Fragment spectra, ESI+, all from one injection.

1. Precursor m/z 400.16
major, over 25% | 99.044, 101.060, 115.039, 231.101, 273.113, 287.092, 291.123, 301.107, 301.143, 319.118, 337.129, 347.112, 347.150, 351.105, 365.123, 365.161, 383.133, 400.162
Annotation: Small ions: 115.039 C5H7O3+, 101.060 C5H9O2+, 99.044 C5H7O2+. tR 3.7 min.

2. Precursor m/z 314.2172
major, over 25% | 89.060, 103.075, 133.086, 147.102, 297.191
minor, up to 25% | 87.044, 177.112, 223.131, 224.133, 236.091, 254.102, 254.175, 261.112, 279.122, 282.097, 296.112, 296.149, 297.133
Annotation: Small ions: 103.075 C5H11O2+, 89.060 C4H9O2+, 87.044 C4H7O2+. Often a marker: 89.060 (polyethylene glycol unit); isomers are possible. tR 3.7 min.

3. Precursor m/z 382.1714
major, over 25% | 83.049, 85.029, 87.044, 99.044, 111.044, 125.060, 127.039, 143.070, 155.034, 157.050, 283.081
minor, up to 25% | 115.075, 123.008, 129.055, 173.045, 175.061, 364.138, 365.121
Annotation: Small ions: 173.045 C7H9O5+, 157.050 C7H9O4+, 155.034 C7H7O4+, 143.070 C7H11O3+, 129.055 C6H9O3+, 127.039 C6H7O3+, 125.060 C7H9O2+, 115.075 C6H11O2+, 111.044 C6H7O2+, 99.044 C5H7O2+, 87.044 C4H7O2+, 85.029 C4H5O2+, 83.049 C5H7O+. tR 3.9 min.

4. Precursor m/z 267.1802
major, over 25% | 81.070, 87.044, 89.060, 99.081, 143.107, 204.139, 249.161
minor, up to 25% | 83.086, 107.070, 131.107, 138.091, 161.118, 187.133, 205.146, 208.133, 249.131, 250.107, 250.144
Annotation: Small ions: 161.118 C8H17O3+, 138.091 C8H12NO+, 131.107 C7H15O2+, 107.070 C4H11O3+, 89.060 C4H9O2+. Often a marker: 89.060 (polyethylene glycol unit); isomers are possible. tR 3.7 min.

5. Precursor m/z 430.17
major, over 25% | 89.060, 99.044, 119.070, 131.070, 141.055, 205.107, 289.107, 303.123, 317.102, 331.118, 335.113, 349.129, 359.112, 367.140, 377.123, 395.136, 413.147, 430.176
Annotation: Small ions: 141.055 C7H9O3+, 131.070 C6H11O3+, 119.070 C5H11O3+, 99.044 C5H7O2+, 89.060 C4H9O2+. Often a marker: 89.060 (polyethylene glycol unit); isomers are possible. tR 3.9 min.

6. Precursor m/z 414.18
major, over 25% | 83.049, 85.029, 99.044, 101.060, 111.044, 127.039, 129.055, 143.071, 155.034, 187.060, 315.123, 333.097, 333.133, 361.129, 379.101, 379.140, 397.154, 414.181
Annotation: Likely metal adduct ion. This scan alone may not settle the call. Confidence 0.73. tR 3.9 min.

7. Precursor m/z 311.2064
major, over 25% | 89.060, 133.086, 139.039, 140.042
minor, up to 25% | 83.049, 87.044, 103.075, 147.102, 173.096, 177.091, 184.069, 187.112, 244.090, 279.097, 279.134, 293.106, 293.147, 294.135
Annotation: Small ions: 147.102 C7H15O3+, 133.086 C6H13O3+, 103.075 C5H11O2+, 89.060 C4H9O2+, 87.044 C4H7O2+, 83.049 C5H7O+. Often a marker: 133.086 (polyethylene glycol unit), 89.060 (polyethylene glycol unit); isomers are possible. tR 3.9 min.

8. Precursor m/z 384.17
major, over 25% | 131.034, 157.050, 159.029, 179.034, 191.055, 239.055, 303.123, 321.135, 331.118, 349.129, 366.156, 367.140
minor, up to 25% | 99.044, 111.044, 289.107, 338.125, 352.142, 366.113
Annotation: Likely metal adduct ion. This scan alone may not settle the call. Confidence 0.76. tR 3.9 min.

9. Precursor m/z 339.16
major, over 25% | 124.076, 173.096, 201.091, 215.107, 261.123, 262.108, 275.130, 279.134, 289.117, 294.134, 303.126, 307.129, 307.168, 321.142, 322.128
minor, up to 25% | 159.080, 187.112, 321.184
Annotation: Likely calcium adduct ion: CaC15H27N2O4+. Confidence 0.58. tR 3.8 min.

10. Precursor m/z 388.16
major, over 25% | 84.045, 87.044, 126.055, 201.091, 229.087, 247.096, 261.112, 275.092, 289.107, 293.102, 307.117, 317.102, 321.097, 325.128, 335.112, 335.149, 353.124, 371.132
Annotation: Small ions: 126.055 C6H8NO2+, 87.044 C4H7O2+, 84.045 C4H6NO+. Often a marker: 84.045 (glutamate or glutamine fragment); isomers are possible. tR 4.0 min.

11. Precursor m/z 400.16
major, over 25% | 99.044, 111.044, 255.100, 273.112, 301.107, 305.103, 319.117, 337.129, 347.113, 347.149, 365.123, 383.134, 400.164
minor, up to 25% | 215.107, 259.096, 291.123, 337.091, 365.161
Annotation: Small ions: 111.044 C6H7O2+, 99.044 C5H7O2+. tR 3.5 min.

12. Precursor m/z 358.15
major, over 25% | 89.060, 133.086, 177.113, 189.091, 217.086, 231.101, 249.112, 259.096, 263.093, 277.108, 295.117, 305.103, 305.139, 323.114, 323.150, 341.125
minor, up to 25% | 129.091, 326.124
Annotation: Small ions: 133.086 C6H13O3+, 129.091 C7H13O2+, 89.060 C4H9O2+. Often a marker: 133.086 (polyethylene glycol unit), 89.060 (polyethylene glycol unit); isomers are possible. tR 3.9 min.

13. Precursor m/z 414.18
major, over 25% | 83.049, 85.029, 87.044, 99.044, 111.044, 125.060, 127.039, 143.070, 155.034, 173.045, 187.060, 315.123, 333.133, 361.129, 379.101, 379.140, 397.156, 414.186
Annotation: Likely metal adduct ion. This scan alone may not settle the call. Confidence 0.73. tR 3.8 min.

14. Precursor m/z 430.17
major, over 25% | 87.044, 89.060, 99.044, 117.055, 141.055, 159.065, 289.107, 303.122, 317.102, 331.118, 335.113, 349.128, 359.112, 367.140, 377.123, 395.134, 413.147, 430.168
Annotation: Small ions: 159.065 C7H11O4+, 141.055 C7H9O3+, 117.055 C5H9O3+, 99.044 C5H7O2+, 89.060 C4H9O2+, 87.044 C4H7O2+. Often a marker: 89.060 (polyethylene glycol unit); isomers are possible. tR 3.8 min.

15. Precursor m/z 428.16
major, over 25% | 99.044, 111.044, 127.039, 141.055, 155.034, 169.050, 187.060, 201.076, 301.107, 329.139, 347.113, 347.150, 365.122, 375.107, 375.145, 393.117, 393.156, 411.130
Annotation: Likely metal adduct ion. This scan alone may not settle the call. Confidence 0.73. tR 4.0 min.

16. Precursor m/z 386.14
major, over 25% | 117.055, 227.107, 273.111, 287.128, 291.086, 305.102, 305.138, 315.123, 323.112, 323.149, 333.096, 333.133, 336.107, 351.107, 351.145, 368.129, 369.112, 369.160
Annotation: Likely metal adduct ion. This scan alone may not settle the call. Confidence 0.71. tR 3.9 min.

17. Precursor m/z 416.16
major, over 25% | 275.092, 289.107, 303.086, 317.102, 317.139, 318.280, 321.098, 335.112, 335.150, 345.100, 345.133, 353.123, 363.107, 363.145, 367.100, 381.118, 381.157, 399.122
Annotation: Unassigned. tR 3.7 min.

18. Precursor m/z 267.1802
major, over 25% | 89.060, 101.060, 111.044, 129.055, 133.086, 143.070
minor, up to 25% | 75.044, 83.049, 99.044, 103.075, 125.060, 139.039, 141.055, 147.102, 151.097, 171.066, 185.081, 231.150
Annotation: Small ions: 151.097 C6H15O4+, 147.102 C7H15O3+, 133.086 C6H13O3+, 103.075 C5H11O2+, 89.060 C4H9O2+, 75.044 C3H7O2+. Often a marker: 133.086 (polyethylene glycol unit), 89.060 (polyethylene glycol unit); isomers are possible. tR 3.6 min.

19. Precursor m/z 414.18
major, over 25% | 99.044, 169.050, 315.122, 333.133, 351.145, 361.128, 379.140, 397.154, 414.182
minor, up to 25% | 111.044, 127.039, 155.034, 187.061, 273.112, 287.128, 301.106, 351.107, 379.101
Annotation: Likely metal adduct ion. This scan alone may not settle the call. Confidence 0.73. tR 4.0 min.

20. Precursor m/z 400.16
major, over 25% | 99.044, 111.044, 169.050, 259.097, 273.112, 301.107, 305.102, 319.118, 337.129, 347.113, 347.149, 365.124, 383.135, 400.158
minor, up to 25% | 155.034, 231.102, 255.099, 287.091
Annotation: Small ions: 169.050 C8H9O4+, 155.034 C7H7O4+, 111.044 C6H7O2+, 99.044 C5H7O2+. tR 3.6 min.

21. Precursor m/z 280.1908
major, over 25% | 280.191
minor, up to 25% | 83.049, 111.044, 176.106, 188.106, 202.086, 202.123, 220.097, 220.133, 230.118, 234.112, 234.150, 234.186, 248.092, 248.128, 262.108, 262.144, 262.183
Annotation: Small ions: 111.044 C6H7O2+, 83.049 C5H7O+. tR 3.7 min.

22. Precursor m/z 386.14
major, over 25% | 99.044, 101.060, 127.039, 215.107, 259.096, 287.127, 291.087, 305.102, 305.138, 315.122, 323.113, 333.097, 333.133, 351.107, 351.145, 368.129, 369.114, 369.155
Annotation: Likely metal adduct ion. This scan alone may not settle the call. Confidence 0.71. tR 3.6 min.

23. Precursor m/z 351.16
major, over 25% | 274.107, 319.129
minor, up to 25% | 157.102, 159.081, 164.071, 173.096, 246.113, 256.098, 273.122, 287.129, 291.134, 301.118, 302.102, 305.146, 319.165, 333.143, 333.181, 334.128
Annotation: Small ions: 157.102 C12H13+. tR 3.9 min.

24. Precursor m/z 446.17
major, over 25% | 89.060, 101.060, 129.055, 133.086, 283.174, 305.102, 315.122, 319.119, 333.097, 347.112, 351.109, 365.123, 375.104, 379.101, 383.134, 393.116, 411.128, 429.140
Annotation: Small ions: 133.086 C6H13O3+, 129.055 C6H9O3+, 101.060 C5H9O2+, 89.060 C4H9O2+. Often a marker: 133.086 (polyethylene glycol unit), 89.060 (polyethylene glycol unit); isomers are possible. tR 3.7 min.

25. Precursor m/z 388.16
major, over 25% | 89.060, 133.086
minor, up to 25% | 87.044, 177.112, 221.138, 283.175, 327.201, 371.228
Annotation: Small ions: 133.086 C6H13O3+, 89.060 C4H9O2+. Often a marker: 133.086 (polyethylene glycol unit), 89.060 (polyethylene glycol unit); isomers are possible. tR 3.5 min.

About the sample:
Source given for the study: environmental samples
Instrument: Q Exactive
Study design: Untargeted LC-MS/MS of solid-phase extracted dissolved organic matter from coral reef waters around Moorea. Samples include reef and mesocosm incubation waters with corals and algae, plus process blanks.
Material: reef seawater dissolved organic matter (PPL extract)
Setting: coral reef, Moorea
Extract: solid-phase extraction (PPL)
Project: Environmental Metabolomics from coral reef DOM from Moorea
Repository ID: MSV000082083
